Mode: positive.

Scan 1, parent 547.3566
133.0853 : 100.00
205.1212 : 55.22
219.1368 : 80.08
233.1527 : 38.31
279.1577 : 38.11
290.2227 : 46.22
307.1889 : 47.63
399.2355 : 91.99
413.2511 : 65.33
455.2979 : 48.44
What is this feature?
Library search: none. Formula candidates: C27H51N2O9+ (95% of fragment height). By mass alone: 133.0853 C6H13O3+. Commonly read as 133.0853 (polyethylene glycol unit), though other structures fit. Eluted at 1078 s.

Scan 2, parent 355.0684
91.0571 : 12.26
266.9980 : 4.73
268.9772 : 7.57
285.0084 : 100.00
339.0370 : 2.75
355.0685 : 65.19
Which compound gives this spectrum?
Likely siloxane background ion. Eluted at 1096 s.

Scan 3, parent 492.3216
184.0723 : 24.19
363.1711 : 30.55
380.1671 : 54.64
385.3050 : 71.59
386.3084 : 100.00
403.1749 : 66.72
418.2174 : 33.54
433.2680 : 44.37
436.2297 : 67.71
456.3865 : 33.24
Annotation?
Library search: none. No confident formula. Eluted at 1127 s.

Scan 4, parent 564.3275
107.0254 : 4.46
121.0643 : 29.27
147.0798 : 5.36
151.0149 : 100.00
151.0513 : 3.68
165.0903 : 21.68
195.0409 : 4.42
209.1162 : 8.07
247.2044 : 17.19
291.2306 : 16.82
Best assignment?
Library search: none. Formula candidates: C27H51NO9P+ (100% of fragment height). If right, neutral C27H50NO9P, [M+H]+. Under C27H51NO9P+: fragments: 291.2306 C19H31O2+, 247.2044 C17H27O+, 209.1162 C12H17O3+, 195.0409 C6H12O5P+, 165.0903 C10H13O2+, 151.0149 C4H8O4P+, 147.0798 C10H11O+, 121.0643 C8H9O+. Eluted at 1070 s.

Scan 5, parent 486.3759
103.0387 : 28.28 = C4H7O3+
117.0543 : 57.78 = C5H9O3+
117.0907 : 100.00 = C6H13O2+ (*CCOCCOCC)
121.0645 : 62.88 = C8H9O+
133.0855 : 27.64
161.1167 : 22.34 = C8H17O3+ (*CCOCCOCCOCC)
165.0905 : 77.87 = C10H13O2+
209.1165 : 28.40 = C12H17O3+
247.2048 : 45.13 = C17H27O+ (*CCOc1ccc(CCCCCCCCC)cc1)
291.2309 : 69.76
Which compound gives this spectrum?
Likely CCCCCCCCCc1ccc(OCCOCCOCCOCCOCCOCC)cc1 (C27H48O6, [M+NH4]+). Eluted at 1123 s.
Chance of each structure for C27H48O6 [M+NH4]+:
0.73 CCCCCCCCCc1ccc(OCCOCCOCCOCCOCCOCC)cc1
0.27 something else

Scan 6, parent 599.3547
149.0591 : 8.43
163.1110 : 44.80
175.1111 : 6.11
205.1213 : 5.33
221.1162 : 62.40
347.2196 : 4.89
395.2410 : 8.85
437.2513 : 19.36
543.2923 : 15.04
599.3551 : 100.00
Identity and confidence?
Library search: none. Formula candidates: C35H51O8+ (100% of fragment height). If right, neutral C35H50O8, [M+H]+. Under C35H51O8+: peaks explained: 543.2923 C31H43O8+, 437.2513 C24H37O7+, 395.2410 C22H35O6+, 347.2196 C21H31O4+, 221.1162 C13H17O3+, 205.1213 C13H17O2+, 175.1111 C12H15O+, 163.1110 C11H15O+, 149.0591 C9H9O2+. Losses from the precursor: C4H8 to 543.2923. Eluted at 1055 s.

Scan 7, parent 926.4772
107.0489 : 6.78 = C7H7O+
133.0642 : 5.96 = C9H9O+
135.0797 : 100.00 = C9H11O+
173.0952 : 15.94 = C12H13O+
191.1057 : 65.62 = C12H15O2+
369.8606 : 5.73
493.2001 : 5.73 = C32H29O5+
662.7747 : 6.60
720.7111 : 6.03
808.8148 : 6.12
What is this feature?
Tentatively CC(C)(c1ccc(OCC(O)COc2ccc(C(C)(C)c3ccc(OCC4CO4)cc3)cc2)cc1)c1ccc(OCC(O)COc2ccc(C(C)(C)c3ccc(OCC4CO4)cc3)cc2)cc1 (C57H64O10, [M+NH4]+). Likely class: Benzene and substituted derivatives. A better scan would help confirm this. Eluted at 1043 s.
Chance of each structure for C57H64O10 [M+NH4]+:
0.60 CC(C)(c1ccc(OCC(O)COc2ccc(C(C)(C)c3ccc(OCC4CO4)cc3)cc2)cc1)c1ccc(OCC(O)COc2ccc(C(C)(C)c3ccc(OCC4CO4)cc3)cc2)cc1
0.40 something else

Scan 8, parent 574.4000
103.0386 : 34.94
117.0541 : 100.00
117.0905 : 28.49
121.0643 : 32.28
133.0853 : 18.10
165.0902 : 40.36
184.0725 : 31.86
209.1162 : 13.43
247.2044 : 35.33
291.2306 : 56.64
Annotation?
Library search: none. No confident formula. By mass alone: 133.0853 C6H13O3+, 121.0643 C8H9O+, 117.0905 C6H13O2+, 117.0541 C5H9O3+, 103.0386 C4H7O3+. Commonly read as 133.0853 (polyethylene glycol unit), though other structures fit. Eluted at 1057 s.

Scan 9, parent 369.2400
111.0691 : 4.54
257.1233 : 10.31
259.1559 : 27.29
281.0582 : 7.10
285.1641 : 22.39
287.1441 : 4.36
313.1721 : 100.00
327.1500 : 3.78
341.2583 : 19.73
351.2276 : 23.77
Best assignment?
Ion formula C24H33O3+; adduct and structure open. A better scan would help confirm this. Some main peaks are unassigned, so the spectrum may be mixed. Eluted at 1136 s.

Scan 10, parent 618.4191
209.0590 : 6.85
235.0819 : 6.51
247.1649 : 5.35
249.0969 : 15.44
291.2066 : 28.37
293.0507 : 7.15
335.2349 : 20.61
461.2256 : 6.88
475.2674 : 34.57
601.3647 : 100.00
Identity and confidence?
Tentative composition C32H60NO10+. A better scan would help confirm this. Some main peaks are unassigned, so the spectrum may be mixed. Eluted at 1033 s.

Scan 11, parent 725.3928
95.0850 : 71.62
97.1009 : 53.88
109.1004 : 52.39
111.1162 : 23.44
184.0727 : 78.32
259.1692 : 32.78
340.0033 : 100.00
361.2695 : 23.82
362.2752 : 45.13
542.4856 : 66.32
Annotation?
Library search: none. No confident formula. By mass alone: 111.1162 C8H15+, 109.1004 C8H13+, 97.1009 C7H13+, 95.0850 C7H11+. Eluted at 1122 s.

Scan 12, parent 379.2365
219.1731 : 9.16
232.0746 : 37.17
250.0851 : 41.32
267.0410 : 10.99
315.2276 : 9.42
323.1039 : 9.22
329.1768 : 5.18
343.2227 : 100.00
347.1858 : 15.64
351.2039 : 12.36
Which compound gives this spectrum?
Tentative composition C24H31N2O2+. Eluted at 1101 s.

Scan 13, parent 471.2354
107.0488 : 42.04 = C7H7O+
149.0591 : 21.34 = C9H9O2+
159.0798 : 8.98 = C11H11O+
163.1110 : 100.00 = C11H15O+
205.1213 : 5.78 = C13H17O2+
249.1114 : 3.52
309.1320 : 23.55 = C16H21O6+
365.1942 : 3.03
415.1727 : 8.26 = C23H27O7+ (loss of C4H8)
471.2357 : 84.62 = C27H35O7+ precursor
Annotation?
Likely formula C27H34O7 ([M+H]+, ion C27H35O7+). Eluted at 1165 s.
Chance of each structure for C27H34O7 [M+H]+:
0.17 CC(C)(C)c1cc(CCC(=O)OCC2(COC(=O)CCc3ccc(O)cc3)COC2)ccc1O (in silico)
0.83 something else

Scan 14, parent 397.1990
119.0851 : 100.00 = C9H11+
133.0642 : 7.89 = C9H9O+
135.0798 : 6.44 = C9H11O+
199.1109 : 3.10
207.1007 : 2.74
281.1264 : 4.52
315.2274 : 2.99
351.2045 : 9.47
355.1071 : 2.78
397.1942 : 3.02
Annotation?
Likely formula C24H28O5 ([M+H]+, ion C24H29O5+). Eluted at 1105 s.

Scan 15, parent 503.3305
133.0854 : 100.00
161.0954 : 70.85 = C11H13O+
175.1110 : 68.55 = C12H15O+
205.1214 : 41.87 = C13H17O2+
219.1370 : 57.91 = C14H19O2+
223.1320 : 42.48 = C13H19O3+
237.1476 : 41.67 = C14H21O3+
249.1475 : 61.67 = C15H21O3+
263.1631 : 42.92 = C16H23O3+
355.2101 : 63.96 = C19H31O6+
What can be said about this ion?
Tentative composition C28H48NaO6+. A better scan would help confirm this. Eluted at 1113 s.

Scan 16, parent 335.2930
95.0854 : 87.50 = C7H11+
109.1009 : 55.37 = C8H13+
121.1009 : 18.53 = C9H13+
123.1165 : 39.89 = C9H15+
135.1164 : 14.36 = C10H15+
137.1320 : 18.59 = C10H17+
161.1320 : 13.96 = C12H17+
286.3006 : 22.85
317.2830 : 30.93 = C22H37O+ (loss of H2O)
335.2932 : 100.00 = C22H39O2+ precursor
Identity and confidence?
Likely formula C22H38O2 ([M+H]+, ion C22H39O2+). Likely class: Fatty Acyls. Eluted at 1126 s.

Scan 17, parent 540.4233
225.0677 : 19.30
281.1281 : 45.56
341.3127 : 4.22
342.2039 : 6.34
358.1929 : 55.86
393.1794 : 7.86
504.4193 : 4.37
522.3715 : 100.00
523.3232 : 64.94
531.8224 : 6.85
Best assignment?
Ion formula C31H58NO6+; adduct and structure open. A better scan would help confirm this. Some main peaks are unassigned, so the spectrum may be mixed. Eluted at 1077 s.

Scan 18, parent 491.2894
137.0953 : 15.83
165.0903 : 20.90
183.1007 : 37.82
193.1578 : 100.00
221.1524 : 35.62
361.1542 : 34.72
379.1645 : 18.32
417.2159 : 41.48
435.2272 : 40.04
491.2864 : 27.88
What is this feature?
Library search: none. Formula candidates: C28H44O5P+ (89% of fragment height). Losses from the precursor: C4H8 to 435.2272. Eluted at 1158 s.

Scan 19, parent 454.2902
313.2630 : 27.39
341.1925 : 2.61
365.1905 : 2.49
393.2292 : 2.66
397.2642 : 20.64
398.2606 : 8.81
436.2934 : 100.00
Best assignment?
Ion formula C21H45NO7P+; adduct and structure open. A better scan would help confirm this. Some main peaks are unassigned, so the spectrum may be mixed. Eluted at 1092 s.

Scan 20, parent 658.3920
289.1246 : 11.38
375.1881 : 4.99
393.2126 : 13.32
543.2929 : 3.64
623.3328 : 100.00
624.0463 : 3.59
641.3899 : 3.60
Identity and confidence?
Ion formula C37H56NO9+; adduct and structure open. A better scan would help confirm this. Some main peaks are unassigned, so the spectrum may be mixed. Eluted at 1114 s.

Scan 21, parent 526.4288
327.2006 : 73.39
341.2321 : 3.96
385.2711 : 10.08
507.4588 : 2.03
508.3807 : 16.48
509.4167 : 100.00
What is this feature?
Ion formula C27H60NO8+; adduct and structure open. A better scan would help confirm this. Some main peaks are unassigned, so the spectrum may be mixed. Eluted at 1094 s.

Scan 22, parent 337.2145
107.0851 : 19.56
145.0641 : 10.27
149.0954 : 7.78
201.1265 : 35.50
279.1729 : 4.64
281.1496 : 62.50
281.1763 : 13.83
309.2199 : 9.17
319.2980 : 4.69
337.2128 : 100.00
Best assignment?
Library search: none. No confident formula. Losses from the precursor: CO to 309.2199. By mass alone: 149.0954 C10H13O+, 107.0851 C8H11+. Eluted at 1070 s.

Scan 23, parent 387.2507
99.0438 : 27.12 = C5H7O2+
229.1218 : 28.22 = C15H17O2+
233.1526 : 84.57 = C15H21O2+
270.2779 : 47.92
285.1834 : 34.84 = C19H25O2+
315.2281 : 38.67
341.2079 : 45.63
351.2054 : 20.47
370.2724 : 31.84
387.2500 : 100.00 = C24H35O4+ precursor
Which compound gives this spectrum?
Tentative composition C24H35O4+. Eluted at 1133 s.

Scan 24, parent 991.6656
478.3429 : 15.05
496.3578 : 100.00
510.3636 : 6.68 = C25H52NO9+
599.4507 : 32.45 = C34H63O8+
Which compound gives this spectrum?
Ion formula C48H101N2O14P2+; adduct and structure open. A better scan would help confirm this. Eluted at 1065 s.

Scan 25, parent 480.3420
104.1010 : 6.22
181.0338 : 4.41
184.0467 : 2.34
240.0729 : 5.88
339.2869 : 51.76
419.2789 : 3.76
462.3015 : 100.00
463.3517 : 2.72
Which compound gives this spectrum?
Ion formula C24H51NO6P+; adduct and structure open. A better scan would help confirm this. Some main peaks are unassigned, so the spectrum may be mixed. Eluted at 1143 s.

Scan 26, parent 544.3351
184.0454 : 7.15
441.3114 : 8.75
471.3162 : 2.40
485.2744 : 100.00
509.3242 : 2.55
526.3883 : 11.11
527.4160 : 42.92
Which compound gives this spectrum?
Ion formula C26H52NNaO7P+; adduct and structure open. A better scan would help confirm this. Some main peaks are unassigned, so the spectrum may be mixed. Eluted at 1103 s.

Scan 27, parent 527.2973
149.0592 : 20.31 = C9H9O2+
159.0800 : 4.60 = C11H11O+
163.1112 : 89.60 = C11H15O+
205.1216 : 7.93 = C13H17O2+
305.1736 : 4.36 = C18H25O4+
365.1944 : 25.44 = C20H29O6+
470.1197 : 9.69
471.1211 : 4.05
471.2362 : 12.12 = C27H35O7+ (loss of C4H8)
527.2985 : 100.00 = C31H43O7+ precursor
Annotation?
Likely formula C31H42O7 ([M+H]+, ion C31H43O7+). Eluted at 1159 s.
Chance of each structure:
0.17 CC(C)(C)c1cc(CCC(=O)OCC2(COC(=O)CCc3ccc(O)c(C(C)(C)C)c3)COC2)ccc1O as [M+H]+ (in silico)
0.10 CC(C)(C)c1cc(CCC(=O)OCC(CO)(CO)COC(=O)CCc2ccc(O)c(C(C)(C)C)c2)ccc1O as [M+H-H2O]+
0.73 something else

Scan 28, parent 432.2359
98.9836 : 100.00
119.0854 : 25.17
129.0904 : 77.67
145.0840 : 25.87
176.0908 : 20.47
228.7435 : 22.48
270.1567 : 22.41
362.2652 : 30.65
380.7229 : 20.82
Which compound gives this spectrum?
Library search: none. No confident formula. By mass alone: 129.0904 C7H13O2+, 119.0854 C9H11+. Eluted at 1067 s.

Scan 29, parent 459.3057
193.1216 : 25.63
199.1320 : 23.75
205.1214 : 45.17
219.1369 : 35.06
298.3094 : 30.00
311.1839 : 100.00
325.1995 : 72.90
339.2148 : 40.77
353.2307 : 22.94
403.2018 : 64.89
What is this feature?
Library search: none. No confident formula. Eluted at 1155 s.

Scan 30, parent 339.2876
95.0852 : 17.00 = C7H11+
97.1008 : 13.64 = C7H13+
107.0851 : 5.86 = C8H11+
109.1007 : 12.03 = C8H13+
111.1164 : 6.54 = C8H15+
121.1006 : 16.60 = C9H13+
135.1162 : 14.15 = C10H15+
149.1318 : 8.41 = C11H17+
219.1732 : 76.62
339.2879 : 100.00 = C21H39O3+ precursor
Best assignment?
Ion formula C21H39O3+; adduct and structure open. Eluted at 1089 s.

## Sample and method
Organism: Homo sapiens
Acquired on: LTQ Orbitrap Velos
Preparation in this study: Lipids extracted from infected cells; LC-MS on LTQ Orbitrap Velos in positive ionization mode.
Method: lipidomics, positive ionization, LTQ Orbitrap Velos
Time: 24 h post-infection
Material: cells
Treatment: mock infection
Dose: MOI 5
Strain: 2B4
Project: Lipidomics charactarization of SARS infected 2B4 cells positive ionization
Tags: proteomics
